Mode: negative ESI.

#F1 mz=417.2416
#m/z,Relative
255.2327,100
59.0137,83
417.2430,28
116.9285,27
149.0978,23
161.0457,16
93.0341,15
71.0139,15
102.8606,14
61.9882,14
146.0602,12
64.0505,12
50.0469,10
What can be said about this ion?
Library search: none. No confident formula. By mass alone: 161.0457 C6H9O5-, 93.0341 C6H5O-, 71.0139 C3H3O2-, 59.0137 C2H3O2-. Collision energy 27.5.

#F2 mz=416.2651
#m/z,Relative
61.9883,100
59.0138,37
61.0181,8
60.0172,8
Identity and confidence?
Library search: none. Formula candidates: C21H38NO7- (64% of fragment height). By mass alone: 59.0138 C2H3O2-. Collision energy 27.5.

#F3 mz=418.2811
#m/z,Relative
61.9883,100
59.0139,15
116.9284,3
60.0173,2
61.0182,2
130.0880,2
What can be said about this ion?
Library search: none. Formula candidates: C21H40NO7- (70% of fragment height). By mass alone: 59.0139 C2H3O2-. Collision energy 27.5.

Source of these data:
Study organism: Zea mays
Acquired on: Q Exactive
Title: Reference metabolome of Zea mays, several tissues, redundant spectra removed
